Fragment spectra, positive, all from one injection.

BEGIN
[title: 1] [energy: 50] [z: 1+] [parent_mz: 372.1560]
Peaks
> 241.1159 10000 (C9H18N2NaO4+)
> 197.0894 8335 (C7H14N2NaO3+)
> 372.1559 8154 (precursor)
> 328.1302 8145 (C12H23N3NaO4S+ loss of C2H4O)
> 172.0403 6079 (C5H11NNaO2S+)
> 142.0477 3032 (C4H9NNaO3+)
> 96.0421 2170 (C3H7NNaO+)
> 195.1111 1989 (C8H16N2NaO2+)
> 271.1075 1145 (C10H20N2NaO3S+)
> 223.1061 1132 (C9H16N2NaO3+)
> 70.0654 1007 (C4H8N+)
> 114.1282 706 (C7H16N+)
> 98.0214 521 (C2H5NNaO2+)
END
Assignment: Tentatively Thr-Val-Met, CSCCC(NC(=O)C(NC(=O)C(N)C(C)O)C(C)C)C(=O)O or a related isomer (C14H27N3O5S, [M+Na]+). tR 6.0 min.
Ranked candidates for C14H27N3O5S [M+Na]+: Thr-Val-Met, CSCCC(NC(=O)C(NC(=O)C(N)C(C)O)C(C)C)C(=O)O: 0.59 | none of these: 0.41

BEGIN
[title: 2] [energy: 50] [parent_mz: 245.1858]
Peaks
> 86.0963 10000 (C5H12N+)
> 70.0650 998 (C4H8N+)
> 86.0599 997 (C4H8NO+)
> 69.0698 794 (C5H9+)
> 181.0974 378
> 58.0651 218
> 132.1024 211
> 98.0603 200
END
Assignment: Tentatively H-Leu-Ile-OH, CCC(C)C(NC(=O)C(N)CC(C)C)C(=O)O or a related isomer (C12H24N2O3, [M+H]+). Class: Carboxylic acids and derivatives. tR 6.1 min.

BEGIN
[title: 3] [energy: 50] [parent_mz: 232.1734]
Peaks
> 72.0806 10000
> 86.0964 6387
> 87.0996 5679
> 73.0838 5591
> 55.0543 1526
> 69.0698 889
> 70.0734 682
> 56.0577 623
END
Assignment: Tentatively ValylIsoleucine, CCC(C)C(NC(=O)C(N)C(C)C)C(=O)O or a related isomer (C11H22N2O3, [M+H]+). Class: Carboxylic acids and derivatives. What was isolated is the M+1 isotope of that ion. tR 6.0 min.

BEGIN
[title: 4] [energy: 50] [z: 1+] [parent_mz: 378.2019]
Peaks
> 136.0756 10000 (C8H10NO+)
> 72.0807 6963 (C4H10N+)
> 70.0650 5669 (C4H8N+)
> 116.0706 4482 (C5H10NO2+)
> 91.0544 1323 (C7H7+)
> 235.1447 1215 (C13H19N2O2+)
> 119.0491 880 (C8H7O+)
> 55.0543 513 (C4H7+)
> 169.1327 406 (C9H17N2O+)
> 74.0237 379
> 58.0790 325
> 326.2171 277
> 145.8336 277
> 149.8156 274
> 104.0449 261
END
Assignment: Tentatively Tyr-Val-Pro, CC(C)C(NC(=O)C(N)Cc1ccc(O)cc1)C(=O)N1CCCC1C(=O)O or a related isomer (C19H27N3O5, [M+H]+). Class: Carboxylic acids and derivatives. tR 6.0 min.
Ranked candidates for C19H27N3O5 [M+H]+: Val-Tyr-Pro, CC(C)C(N)C(=O)NC(Cc1ccc(O)cc1)C(=O)N1CCCC1C(=O)O: 0.27 | Tyr-Val-Pro, CC(C)C(NC(=O)C(N)Cc1ccc(O)cc1)C(=O)N1CCCC1C(=O)O: 0.20 | none of these: 0.53

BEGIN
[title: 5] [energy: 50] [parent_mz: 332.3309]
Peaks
> 91.0541 10000 (C7H7+)
> 86.0964 5933 (C5H12N+)
> 58.0651 3960 (C3H8N+)
> 332.3310 3960 (precursor)
> 72.0807 3872 (C4H10N+)
> 240.2686 2494 (C16H34N+ loss of C7H8)
> 185.1646 1046
> 173.1285 720
> 69.0697 447 (C5H9+)
> 74.0599 423
> 56.0494 338
> 55.0543 319
> 70.0651 319
> 84.0443 235
> 104.0528 219
> 130.0861 210
END
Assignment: Likely Benzyl-dimethyl-tetradecylammonium, CCCCCCCCCCCCCC[N+](C)(C)Cc1ccccc1 or a close isomer (C23H42N, [M]+). Class: Benzene and substituted derivatives. This scan alone may not settle the call. The spectrum may be mixed. tR 6.1 min.
Ranked candidates for C23H42N [M]+: benzyl-dodecyl-diethylazanium, CCCCCCCCCCCC[N+](CC)(CC)Cc1ccccc1: 0.30 | Benzyl-dimethyl-tetradecylammonium, CCCCCCCCCCCCCC[N+](C)(C)Cc1ccccc1: 0.12 | none of these: 0.58

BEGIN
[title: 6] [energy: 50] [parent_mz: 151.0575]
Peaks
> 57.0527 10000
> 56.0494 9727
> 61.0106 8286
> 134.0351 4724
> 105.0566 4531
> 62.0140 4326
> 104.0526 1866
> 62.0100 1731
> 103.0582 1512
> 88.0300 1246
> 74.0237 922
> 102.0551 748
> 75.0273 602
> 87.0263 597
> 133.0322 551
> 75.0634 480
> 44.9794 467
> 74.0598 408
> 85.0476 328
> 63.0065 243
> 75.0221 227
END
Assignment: By mass alone: 74.0237 C2H4NO2+, 56.0494 C3H6N+. The spectrum may be mixed. tR 6.0 min.

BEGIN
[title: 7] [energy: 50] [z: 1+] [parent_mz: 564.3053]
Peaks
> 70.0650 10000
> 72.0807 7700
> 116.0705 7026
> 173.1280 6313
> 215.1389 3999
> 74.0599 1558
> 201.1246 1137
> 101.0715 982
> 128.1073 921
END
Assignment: By mass alone: 173.1280 C8H17N2O2+, 128.1073 C7H14NO+, 116.0705 C5H10NO2+, 74.0599 C3H8NO+, 72.0807 C4H10N+, 70.0650 C4H8N+. Possible markers: 70.0650 (proline immonium). tR 6.1 min.

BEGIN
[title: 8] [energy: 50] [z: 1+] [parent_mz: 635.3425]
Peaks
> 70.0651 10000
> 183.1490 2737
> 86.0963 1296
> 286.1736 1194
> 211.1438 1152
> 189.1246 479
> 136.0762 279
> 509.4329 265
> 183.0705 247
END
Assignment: By mass alone: 86.0963 C5H12N+, 70.0651 C4H8N+. Possible markers: 70.0651 (proline immonium). tR 6.0 min.

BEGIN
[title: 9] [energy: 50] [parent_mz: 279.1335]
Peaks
> 70.0650 10000 (C4H8N+)
> 136.0755 7666 (C8H10NO+)
> 116.0705 5791 (C5H10NO2+)
> 120.0807 2878 (C8H10N+)
> 91.0540 2747 (C7H7+)
> 119.0489 1864 (C8H7O+)
> 86.0963 1362 (C5H12N+)
> 103.0544 382
> 215.1390 311
> 114.0549 304
END
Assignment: Likely tyrosyl-proline, NC(Cc1ccc(O)cc1)C(=O)N1CCCC1C(=O)O or a close isomer (C14H18N2O4, [M+H]+). Class: Carboxylic acids and derivatives. tR 6.0 min.
Ranked candidates for C14H18N2O4 [M+H]+: tyrosyl-proline, NC(Cc1ccc(O)cc1)C(=O)N1CCCC1C(=O)O: 0.75 | none of these: 0.25

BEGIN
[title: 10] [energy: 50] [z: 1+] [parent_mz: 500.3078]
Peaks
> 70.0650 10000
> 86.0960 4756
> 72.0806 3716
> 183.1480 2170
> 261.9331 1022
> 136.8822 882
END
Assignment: By mass alone: 86.0960 C5H12N+, 72.0806 C4H10N+, 70.0650 C4H8N+. Possible markers: 86.0960 (leucine or isoleucine immonium), 70.0650 (proline immonium). tR 6.0 min.

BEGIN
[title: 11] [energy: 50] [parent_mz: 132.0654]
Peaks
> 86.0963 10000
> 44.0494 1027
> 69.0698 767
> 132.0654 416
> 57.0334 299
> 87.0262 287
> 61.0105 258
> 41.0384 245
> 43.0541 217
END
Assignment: Ion formula C5H10NO3+; adduct and structure open. Much of the strong signal is not assigned to this ion. The spectrum may be mixed. tR 6.0 min.

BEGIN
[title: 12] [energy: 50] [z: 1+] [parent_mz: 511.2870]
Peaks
> 70.0650 10000 (C4H8N+)
> 127.0864 4729 (C6H11N2O+)
> 155.0813 2793 (C7H11N2O2+)
> 187.1078 1299 (C8H15N2O3+)
> 86.0963 723 (C5H12N+)
> 244.1290 685 (C10H18N3O4+)
> 250.1556 429 (C13H20N3O2+)
> 382.1770 236
> 325.1882 221
> 183.1492 216
END
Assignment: Ion formula probably C23H39N6O7+. tR 6.0 min.
Ranked candidates for C23H38N6O7 [M+H]+: CC(C)CC(NC(=O)C1CCCN1C(=O)CN)C(=O)NCC(=O)N1CCCC1C(=O)NC(C)C(=O)O (in silico): 0.10 | none of these: 0.90

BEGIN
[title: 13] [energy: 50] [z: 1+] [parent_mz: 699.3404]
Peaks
> 173.1281 10000 (C8H17N2O2+)
> 201.1240 3088 (C9H17N2O3+)
> 74.0600 2129 (C3H8NO+)
> 101.0707 1750 (C4H9N2O+)
> 577.4775 1070
> 128.1068 1031 (C7H14NO+)
> 150.0573 1008
> 510.8156 899
> 528.2073 824 (C25H38NO7S2+)
> 284.3054 788 (C17H38N3+)
END
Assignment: Ion formula probably C28H55N6O10S2+. tR 6.1 min.
Ranked candidates for C14H27N3O5S [2M+H]+: Thr-Val-Met, CSCCC(NC(=O)C(NC(=O)C(N)C(C)O)C(C)C)C(=O)O: 0.30 | none of these: 0.70

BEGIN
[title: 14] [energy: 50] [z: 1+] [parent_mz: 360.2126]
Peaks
> 86.0963 10000 (C5H12N+)
> 72.0807 6143 (C4H10N+)
> 84.0444 1847 (C4H6NO+)
> 185.1649 1372 (C10H21N2O+)
> 215.1382 939 (C10H19N2O3+)
> 197.1287 768 (C10H17N2O2+)
> 102.0549 699 (C4H8NO2+)
> 69.0698 688 (C5H9+)
> 183.1125 614 (C9H15N2O2+)
> 148.0607 545 (C5H10NO4+)
> 55.0542 496 (C4H7+)
> 201.1237 474 (C9H17N2O3+)
> 129.0656 422 (C5H9N2O2+)
> 118.0865 392
> 70.0652 275
> 56.0495 206
END
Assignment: Tentatively Glu-Val-Leu, CC(C)CC(NC(=O)C(NC(=O)C(N)CCC(=O)O)C(C)C)C(=O)O or a related isomer (C16H29N3O6, [M+H]+). Class: Polypeptides. tR 6.1 min.
Ranked candidates for C16H29N3O6 [M+H]+: Glu-Val-Ile, CCC(C)C(NC(=O)C(NC(=O)C(N)CCC(=O)O)C(C)C)C(=O)O: 0.30 | Glu-Val-Leu, CC(C)CC(NC(=O)C(NC(=O)C(N)CCC(=O)O)C(C)C)C(=O)O: 0.10 | none of these: 0.60

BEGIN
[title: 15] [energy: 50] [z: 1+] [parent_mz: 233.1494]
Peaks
> 74.0600 10000 (C3H8NO+)
> 86.0964 3879 (C5H12N+)
> 56.0494 2219 (C3H6N+)
> 132.1019 1235 (C6H14NO2+)
> 58.0651 483 (C3H8N+)
> 187.1445 474 (C9H19N2O2+ loss of CH2O2)
> 57.0333 386
> 84.0445 332
END
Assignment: C10H21N2O4+; most likely C10H20N2O4 as [M+H]+. No structure assigned. Class: Carboxylic acids and derivatives. tR 6.0 min.
Ranked candidates for C10H20N2O4 [M+H]+: Threonylleucine, CC(C)CC(NC(=O)C(N)C(C)O)C(=O)O: 0.30 | Thr-Ile, CCC(C)C(NC(=O)C(N)C(C)O)C(=O)O: 0.10 | none of these: 0.60

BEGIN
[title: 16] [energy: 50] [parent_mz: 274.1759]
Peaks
> 72.0807 10000 (C4H10N+)
> 129.1026 3540 (C6H13N2O+)
> 84.0810 2157 (C5H10N+)
> 92.0727 1523
> 207.0731 1404
END
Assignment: C12H24N3O4+; most likely C12H23N3O4 as [M+H]+. No structure assigned. Class: Carboxylic acids and derivatives. tR 6.0 min.
Ranked candidates for C12H23N3O4 [M+H]+: Gly-Val-Val, CC(C)C(NC(=O)C(NC(=O)CN)C(C)C)C(=O)O: 0.37 | CC(NC(=O)C(N)C(C)C)C(=O)NC(C)(C)C(=O)O (in silico): 0.03 | Val-Gly-Val, CC(C)C(N)C(=O)NCC(=O)NC(C(=O)O)C(C)C: 0.03 | none of these: 0.57

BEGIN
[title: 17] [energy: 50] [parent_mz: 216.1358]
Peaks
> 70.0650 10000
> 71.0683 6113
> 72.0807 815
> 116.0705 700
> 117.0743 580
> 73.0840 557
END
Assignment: By mass alone: 116.0705 C5H10NO2+, 72.0807 C4H10N+, 70.0650 C4H8N+. Possible markers: 70.0650 (proline immonium). The spectrum may be mixed. tR 6.0 min.

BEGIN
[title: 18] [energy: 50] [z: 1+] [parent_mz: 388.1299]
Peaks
> 70.0652 10000 (C4H8N+)
> 84.0806 4185 (C5H10N+)
> 388.1310 3203 (precursor)
> 66.0214 2607 (C3H2N2+•)
END
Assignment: Tentatively Thr-Val-Met, CSCCC(NC(=O)C(NC(=O)C(N)C(C)O)C(C)C)C(=O)O or a related isomer (C14H27N3O5S, [M+K]+). Class: Carboxylic acids and derivatives. Another ion of the same compound would help confirm this. tR 6.0 min.

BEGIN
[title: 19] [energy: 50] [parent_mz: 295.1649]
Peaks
> 86.0964 10000 (C5H12N+)
> 110.0712 7578
> 95.0603 6177 (C5H7N2+)
> 112.1120 5479 (C7H14N+)
> 138.1025 5420
> 56.0494 2771 (C3H6N+)
> 156.0768 1672
> 69.0698 1599 (C5H9+)
> 136.0756 1562 (C8H10NO+)
> 136.0874 1550 (C9H12O+•)
> 182.0948 1309
> 249.1712 1304
> 234.1230 911
> 70.0651 908 (C4H8N+)
> 83.0604 569 (C4H7N2+)
> 165.0546 470 (C9H9O3+)
> 119.0491 428 (C8H7O+)
> 158.1180 396
> 109.0759 356
> 121.0761 356
> 123.0444 342
> 190.1333 309
> 93.0446 281
> 94.0527 260
> 91.0542 253
> 68.0495 242
> 95.0854 229
> 119.0601 220
END
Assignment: Likely H-Leu-Tyr-OH, CC(C)CC(N)C(=O)NC(Cc1ccc(O)cc1)C(=O)O or a close isomer (C15H22N2O4, [M+H]+). Class: Carboxylic acids and derivatives. The spectrum may be mixed. tR 6.0 min.
Ranked candidates for C15H22N2O4 [M+H]+: H-Leu-Tyr-OH, CC(C)CC(N)C(=O)NC(Cc1ccc(O)cc1)C(=O)O: 0.29 | Ile-Tyr, CCC(C)C(N)C(=O)NC(Cc1ccc(O)cc1)C(=O)O: 0.14 | none of these: 0.57

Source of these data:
Species: Escherichia coli
MS platform: Thermo Orbitrap Exploris 240
Sample metadata: strain: clinical isolate; material: culture supernatant; time: 0 h; dose: 4x MIC
Project: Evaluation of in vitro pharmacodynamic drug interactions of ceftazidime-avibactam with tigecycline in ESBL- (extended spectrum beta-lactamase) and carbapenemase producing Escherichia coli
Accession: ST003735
